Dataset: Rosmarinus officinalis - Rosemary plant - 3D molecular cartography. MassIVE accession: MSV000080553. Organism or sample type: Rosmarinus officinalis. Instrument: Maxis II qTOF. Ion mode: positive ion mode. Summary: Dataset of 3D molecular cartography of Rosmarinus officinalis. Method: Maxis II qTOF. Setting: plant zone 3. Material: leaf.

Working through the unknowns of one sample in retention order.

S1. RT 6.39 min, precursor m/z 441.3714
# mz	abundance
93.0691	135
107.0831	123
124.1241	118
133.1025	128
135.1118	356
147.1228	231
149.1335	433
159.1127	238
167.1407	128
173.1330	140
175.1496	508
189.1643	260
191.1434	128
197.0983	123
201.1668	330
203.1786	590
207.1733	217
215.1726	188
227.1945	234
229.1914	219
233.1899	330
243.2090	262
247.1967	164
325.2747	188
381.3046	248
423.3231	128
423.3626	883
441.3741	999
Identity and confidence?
Ion formula C30H49O2+; adduct and structure open.

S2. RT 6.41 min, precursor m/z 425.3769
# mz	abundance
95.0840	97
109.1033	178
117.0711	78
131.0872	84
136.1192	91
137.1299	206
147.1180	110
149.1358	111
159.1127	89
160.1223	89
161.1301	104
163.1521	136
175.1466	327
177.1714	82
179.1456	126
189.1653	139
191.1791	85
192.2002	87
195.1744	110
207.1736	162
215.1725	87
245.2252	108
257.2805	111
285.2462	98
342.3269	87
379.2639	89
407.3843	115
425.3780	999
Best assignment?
Ion formula probably C30H49O+.

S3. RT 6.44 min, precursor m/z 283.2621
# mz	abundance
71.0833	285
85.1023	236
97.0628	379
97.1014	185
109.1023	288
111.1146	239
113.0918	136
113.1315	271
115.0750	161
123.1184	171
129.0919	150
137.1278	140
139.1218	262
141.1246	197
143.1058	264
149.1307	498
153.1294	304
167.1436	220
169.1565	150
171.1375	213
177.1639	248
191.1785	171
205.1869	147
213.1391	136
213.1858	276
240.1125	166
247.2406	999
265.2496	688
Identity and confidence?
Ion formula C18H35O2+; adduct and structure open.

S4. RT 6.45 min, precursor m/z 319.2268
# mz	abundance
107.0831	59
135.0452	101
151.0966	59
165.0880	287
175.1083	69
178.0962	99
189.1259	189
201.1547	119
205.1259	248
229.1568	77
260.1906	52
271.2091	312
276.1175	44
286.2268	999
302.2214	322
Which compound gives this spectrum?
Ion formula probably C20H31O3+. This scan alone may not settle the call.

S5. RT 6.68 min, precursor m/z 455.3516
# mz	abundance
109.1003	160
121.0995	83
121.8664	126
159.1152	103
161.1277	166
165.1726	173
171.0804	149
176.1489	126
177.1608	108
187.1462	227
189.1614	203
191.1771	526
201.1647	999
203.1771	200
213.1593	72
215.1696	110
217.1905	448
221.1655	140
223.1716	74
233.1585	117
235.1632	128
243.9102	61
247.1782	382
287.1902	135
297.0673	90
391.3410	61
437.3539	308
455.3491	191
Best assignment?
Ion formula C30H47O3+; adduct and structure open. Some main peaks are unassigned, so the spectrum may be mixed.

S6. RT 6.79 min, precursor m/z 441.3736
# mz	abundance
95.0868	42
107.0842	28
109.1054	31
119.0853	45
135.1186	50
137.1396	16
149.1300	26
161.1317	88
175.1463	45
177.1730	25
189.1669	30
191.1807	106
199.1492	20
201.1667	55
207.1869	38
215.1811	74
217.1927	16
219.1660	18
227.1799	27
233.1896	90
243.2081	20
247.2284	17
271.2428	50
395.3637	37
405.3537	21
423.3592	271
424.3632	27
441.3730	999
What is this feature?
Ion C30H49O2+, likely [M+H]+ of C30H48O2; structure open.

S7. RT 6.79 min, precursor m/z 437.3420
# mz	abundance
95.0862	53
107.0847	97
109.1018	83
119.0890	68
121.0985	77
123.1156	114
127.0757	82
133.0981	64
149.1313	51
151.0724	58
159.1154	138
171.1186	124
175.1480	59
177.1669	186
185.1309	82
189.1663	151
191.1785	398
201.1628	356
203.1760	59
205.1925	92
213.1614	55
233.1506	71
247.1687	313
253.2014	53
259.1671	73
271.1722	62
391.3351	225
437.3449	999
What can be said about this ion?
Mass differences fit CH2O2 to 391.3351. Formula candidates: C30H45O2+ (56% of fragment height). Assuming C30H45O2+: fragment formulas: 391.3351 C29H43+, 259.1671 C17H23O2+, 247.1687 C16H23O2+, 201.1628 C15H21+, 191.1785 C14H23+, 185.1309 C14H17+, 175.1480 C13H19+, 149.1313 C11H17+, 127.0757 C7H11O2+, 123.1156 C9H15+, 109.1018 C8H13+, 107.0847 C8H11+, 95.0862 C7H11+. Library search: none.

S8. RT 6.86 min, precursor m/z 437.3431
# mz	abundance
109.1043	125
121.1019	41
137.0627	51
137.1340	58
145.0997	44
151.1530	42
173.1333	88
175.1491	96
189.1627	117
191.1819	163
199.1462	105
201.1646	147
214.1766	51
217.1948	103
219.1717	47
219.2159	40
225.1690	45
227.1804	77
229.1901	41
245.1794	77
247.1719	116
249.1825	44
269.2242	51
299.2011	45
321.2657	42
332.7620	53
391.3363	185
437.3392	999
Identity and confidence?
Ion formula probably C30H45O2+.

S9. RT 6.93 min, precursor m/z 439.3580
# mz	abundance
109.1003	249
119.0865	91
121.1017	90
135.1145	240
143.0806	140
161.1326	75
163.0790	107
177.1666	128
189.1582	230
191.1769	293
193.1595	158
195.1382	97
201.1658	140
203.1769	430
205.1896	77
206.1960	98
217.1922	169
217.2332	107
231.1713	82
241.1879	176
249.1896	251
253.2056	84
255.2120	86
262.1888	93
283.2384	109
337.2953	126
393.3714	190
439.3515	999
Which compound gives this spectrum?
Low-mass fragments fit 161.1326 C12H17+, 143.0806 C6H11N2O2+, 121.1017 C9H13+, 109.1003 C8H13+. Formula: undetermined. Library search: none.

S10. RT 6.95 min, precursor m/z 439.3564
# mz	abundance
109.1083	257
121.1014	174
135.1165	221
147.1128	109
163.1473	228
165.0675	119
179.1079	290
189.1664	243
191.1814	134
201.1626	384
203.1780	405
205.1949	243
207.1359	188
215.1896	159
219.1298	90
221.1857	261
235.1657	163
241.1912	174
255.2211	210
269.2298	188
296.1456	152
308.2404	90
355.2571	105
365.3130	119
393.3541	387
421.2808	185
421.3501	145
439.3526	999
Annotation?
Low-mass fragments fit 163.1473 C12H19+, 135.1165 C10H15+, 121.1014 C9H13+. Formula: undetermined. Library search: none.

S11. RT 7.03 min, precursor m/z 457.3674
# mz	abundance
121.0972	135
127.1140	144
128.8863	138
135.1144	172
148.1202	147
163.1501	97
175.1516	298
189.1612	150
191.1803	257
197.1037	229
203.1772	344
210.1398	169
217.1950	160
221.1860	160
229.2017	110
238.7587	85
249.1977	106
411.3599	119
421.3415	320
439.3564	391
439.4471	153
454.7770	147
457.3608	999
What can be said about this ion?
Mass differences fit H2O to 439.3564, CH2O2 to 411.3599. Formula: undetermined. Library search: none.

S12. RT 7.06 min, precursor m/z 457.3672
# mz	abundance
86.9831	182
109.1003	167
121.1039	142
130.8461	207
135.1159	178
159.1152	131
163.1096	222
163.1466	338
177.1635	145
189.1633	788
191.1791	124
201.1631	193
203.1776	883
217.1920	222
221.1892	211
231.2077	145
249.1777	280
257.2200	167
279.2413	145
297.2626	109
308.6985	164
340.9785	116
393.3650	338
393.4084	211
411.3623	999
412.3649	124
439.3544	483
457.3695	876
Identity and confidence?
Ion formula C30H49O3+; adduct and structure open.

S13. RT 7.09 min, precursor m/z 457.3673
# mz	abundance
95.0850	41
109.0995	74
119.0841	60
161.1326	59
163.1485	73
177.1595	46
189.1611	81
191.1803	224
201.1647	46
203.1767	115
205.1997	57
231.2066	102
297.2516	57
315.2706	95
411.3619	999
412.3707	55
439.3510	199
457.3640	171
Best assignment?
Ion formula C30H49O3+; adduct and structure open. This scan alone may not settle the call. (p = 0.98).
Peaks: 95.0850 = C7H11+; 161.1326 = C12H17+; 163.1485 = C12H19+; 411.3619 = C29H47O+; 457.3640 = C30H49O3+ precursor
Chance of each structure for C30H48O3 [M+H]+: Betulinic Acid, C=C(C)C1CCC2(C(=O)O)CCC3(C)C(CCC4C5(C)CCC(O)C(C)(C)C5CCC43C)C12 (13%); Ursolic acid, CC1CCC2(C(=O)O)CCC3(C)C(=CCC4C5(C)CCC(O)C(C)(C)C5CCC43C)C2C1C (3%); other (84%)

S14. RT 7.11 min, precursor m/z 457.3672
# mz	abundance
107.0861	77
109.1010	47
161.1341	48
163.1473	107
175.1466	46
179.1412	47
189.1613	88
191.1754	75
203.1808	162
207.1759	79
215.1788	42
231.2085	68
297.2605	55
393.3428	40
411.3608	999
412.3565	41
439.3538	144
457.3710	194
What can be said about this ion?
Ion formula C30H49O3+; adduct and structure open. This scan alone may not settle the call. (p = 0.98).
Peaks: 107.0861 = C8H11+; 109.1010 = C8H13+; 163.1473 = C12H19+; 215.1788 = C16H23+; 411.3608 = C29H47O+; 439.3538 = C30H47O2+; 457.3710 = C30H49O3+ precursor
Chance of each structure for C30H48O3 [M+H]+: Betulinic Acid, C=C(C)C1CCC2(C(=O)O)CCC3(C)C(CCC4C5(C)CCC(O)C(C)(C)C5CCC43C)C12 (13%); Ursolic acid, CC1CCC2(C(=O)O)CCC3(C)C(=CCC4C5(C)CCC(O)C(C)(C)C5CCC43C)C2C1C (3%); other (84%)

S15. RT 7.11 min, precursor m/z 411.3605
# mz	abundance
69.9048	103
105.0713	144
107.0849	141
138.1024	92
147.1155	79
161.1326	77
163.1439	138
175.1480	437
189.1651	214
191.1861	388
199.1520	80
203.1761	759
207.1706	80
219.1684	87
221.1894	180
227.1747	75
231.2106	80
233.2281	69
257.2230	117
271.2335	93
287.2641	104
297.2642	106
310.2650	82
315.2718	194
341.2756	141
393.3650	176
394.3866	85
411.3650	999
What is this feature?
Low-mass fragments fit 161.1326 C12H17+, 107.0849 C8H11+. Formula: undetermined. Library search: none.

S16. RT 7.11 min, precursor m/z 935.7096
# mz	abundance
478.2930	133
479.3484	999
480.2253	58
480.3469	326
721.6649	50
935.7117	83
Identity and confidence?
Ion formula probably C60H96NaO6+. This scan alone may not settle the call. (p = 0.74)

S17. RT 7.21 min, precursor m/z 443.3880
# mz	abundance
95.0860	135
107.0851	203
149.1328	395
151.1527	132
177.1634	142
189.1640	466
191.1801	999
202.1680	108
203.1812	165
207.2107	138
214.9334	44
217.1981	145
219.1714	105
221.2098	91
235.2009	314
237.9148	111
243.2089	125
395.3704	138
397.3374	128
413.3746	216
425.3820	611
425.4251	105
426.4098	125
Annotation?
Ion C30H51O2+, likely [M+H]+ of C30H50O2; structure open. Class: Prenol lipids. (p = 0.81).
Peaks: 95.0860 = C7H11+; 107.0851 = C8H11+; 149.1328 = C11H17+; 177.1634 = C13H21+; 189.1640 = C14H21+; 191.1801 = C14H23+; 207.2107 = C15H27+; 243.2089 = C18H27+; 413.3746 = C29H49O+
Chance of each structure: Betulin, C=C(C)C1CCC2(CO)CCC3(C)C(CCC4C5(C)CCC(O)C(C)(C)C5CCC43C)C12 as [M+H]+ (17%); CC1(CO)CCC2(C)CCC3(C)C(=CCC4C5(C)CCC(O)C(C)(C)C5CCC43C)C2C1 as [M+H]+ (6%); CC1C2C3CCC4C5(C)CCC(O)C(C)(C)C5CCC4(C)C3(C)CCC2(CO)CCC1(C)O as [M+H-H2O]+ (4%); other (73%)

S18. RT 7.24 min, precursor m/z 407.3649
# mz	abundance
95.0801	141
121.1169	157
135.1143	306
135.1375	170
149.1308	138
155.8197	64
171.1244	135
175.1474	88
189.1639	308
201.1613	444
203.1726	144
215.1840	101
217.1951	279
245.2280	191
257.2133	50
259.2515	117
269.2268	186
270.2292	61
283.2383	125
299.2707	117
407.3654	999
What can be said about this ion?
Ion formula probably C30H47+. This scan alone may not settle the call.

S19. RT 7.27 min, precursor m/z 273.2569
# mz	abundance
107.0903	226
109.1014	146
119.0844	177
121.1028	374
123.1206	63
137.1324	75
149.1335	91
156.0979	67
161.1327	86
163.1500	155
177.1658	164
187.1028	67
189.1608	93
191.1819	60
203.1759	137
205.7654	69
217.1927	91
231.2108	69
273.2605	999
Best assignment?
Mass differences fit C3H6 to 231.2108. Low-mass fragments fit 161.1327 C12H17+, 137.1324 C10H17+, 119.0844 C9H11+, 109.1014 C8H13+. Formula: undetermined. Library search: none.
